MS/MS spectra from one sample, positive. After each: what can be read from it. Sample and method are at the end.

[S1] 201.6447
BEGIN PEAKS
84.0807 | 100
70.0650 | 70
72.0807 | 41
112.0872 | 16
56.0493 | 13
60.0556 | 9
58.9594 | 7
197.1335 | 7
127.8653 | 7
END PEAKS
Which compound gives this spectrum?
No formula scored well. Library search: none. Elutes at 15.7 min. Energy setting: 50.

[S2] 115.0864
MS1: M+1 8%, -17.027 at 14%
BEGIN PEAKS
70.0650 | 100 <C4H8N+>
115.0862 | 12 <C5H11N2O+ (precursor)>
97.0760 | 3
68.5930 | 2
61.4853 | 1
62.5900 | 1
END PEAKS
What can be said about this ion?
The ion is C5H11N2O+. Estimated probability 1.00. Elutes at 15.7 min. Energy setting: 50.
Possible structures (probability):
3-aminopiperidin-2-one, NC1CCCNC1=O as [M+H]+ 27%
Ornithine, NCCCC(N)C(=O)O as [M+H-H2O]+ 27%
prolinamide, NC(=O)C1CCCN1 as [M+H]+ 7%
not listed 39%

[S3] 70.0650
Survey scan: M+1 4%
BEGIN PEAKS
70.0650 | 100 <C4H8N+ (precursor)>
43.0541 | 1 <C3H7+>
68.0494 | 1
41.0385 | 1 <C3H5+>
END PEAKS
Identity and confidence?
The ion is C4H8N+. Estimated probability 0.99. Elutes at 15.7 min. Energy setting: 50.

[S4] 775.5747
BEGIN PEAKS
84.0808 | 100 <C5H10N+>
129.1024 | 21 <C6H13N2O+>
388.2918 | 20
260.1982 | 19
691.3672 | 13
170.8075 | 11
259.0139 | 11
END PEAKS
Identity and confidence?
Best ion formula, uncertain: C36H75N10O8+. Estimated probability 0.68. The spectrum may be mixed. Elutes at 15.7 min. Energy setting: 50.

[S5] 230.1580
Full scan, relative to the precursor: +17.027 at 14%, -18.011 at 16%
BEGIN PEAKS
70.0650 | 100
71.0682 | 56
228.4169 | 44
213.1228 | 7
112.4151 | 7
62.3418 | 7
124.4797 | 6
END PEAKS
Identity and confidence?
C11H21N2O3+; most likely C11H20N2O3 as [M+H]+. No structure assigned. What was isolated is the M+1 isotope of that ion. Estimated probability 0.73. Elutes at 15.7 min. Energy setting: 50.

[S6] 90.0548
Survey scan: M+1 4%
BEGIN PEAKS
44.0494 | 100 <C2H6N+>
90.0547 | 5 <C3H8NO2+ (precursor)>
72.0808 | 3
END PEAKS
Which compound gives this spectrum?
Tentatively Alanine, CC(N)C(=O)O (C3H7NO2, [M+H]+). Estimated probability 0.51. Elutes at 15.7 min. Energy setting: 50.
Possible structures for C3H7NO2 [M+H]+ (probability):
Alanine, CC(N)C(=O)O 51%
Sarcosine, CNCC(=O)O 13%
not listed 36%

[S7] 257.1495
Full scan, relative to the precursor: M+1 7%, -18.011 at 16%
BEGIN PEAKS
98.0964 | 100 <C6H12N+>
84.0807 | 67 <C5H10N+>
98.0602 | 36 <C5H8NO+>
70.0651 | 22 <C4H8N+>
129.1021 | 14 <C6H13N2O+>
126.0552 | 10 <C6H8NO2+>
223.1432 | 8
139.0872 | 5 <C7H11N2O+>
239.1876 | 4
245.1847 | 3
END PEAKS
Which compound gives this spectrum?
C12H21N2O4+; most likely C12H20N2O4 as [M+H]+. No structure assigned. Estimated probability 0.74. Elutes at 15.7 min. Energy setting: 50.
Possible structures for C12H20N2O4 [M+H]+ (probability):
CCC(C)C(NC(=O)CN1CCCC1=O)C(=O)O 10%
CC(C)CC(NC(=O)C1CCCN1C=O)C(=O)O (in silico) 6%
CCC(C)C(NC(=O)C1CCCN1C=O)C(=O)O (in silico) 5%
CC(C)CC(NC(=O)CN1CCCC1=O)C(=O)O 3%
not listed 76%

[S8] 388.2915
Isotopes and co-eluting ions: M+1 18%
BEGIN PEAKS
84.0807 | 100 <C5H10N+>
129.1021 | 16 <C6H13N2O+>
260.1967 | 5 <C12H26N3O3+>
101.1072 | 4
56.0493 | 2
147.1131 | 2
243.1700 | 2
257.1969 | 2
222.1600 | 1
388.2919 | 1 <C18H38N5O4+ (precursor)>
275.2081 | 1
86.0964 | 1
END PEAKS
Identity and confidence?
C18H38N5O4+; most likely C18H37N5O4 as [M+H]+. No structure assigned. Estimated probability 0.98. Elutes at 15.7 min. Energy setting: 50.
Possible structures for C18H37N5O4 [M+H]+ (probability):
lysylleucyllysine, CC(C)CC(NC(=O)C(N)CCCCN)C(=O)NC(CCCCN)C(=O)O 13%
leucyllysyllysine, CC(C)CC(N)C(=O)NC(CCCCN)C(=O)NC(CCCCN)C(=O)O 4%
lysylisoleucyllysine, CCC(C)C(NC(=O)C(N)CCCCN)C(=O)NC(CCCCN)C(=O)O 4%
not listed 79%

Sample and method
Source: Escherichia coli
Instrument: Thermo Orbitrap Exploris 240
Time: 0 h
Dose: 4x MIC
Strain: clinical isolate
Material: culture supernatant
Study: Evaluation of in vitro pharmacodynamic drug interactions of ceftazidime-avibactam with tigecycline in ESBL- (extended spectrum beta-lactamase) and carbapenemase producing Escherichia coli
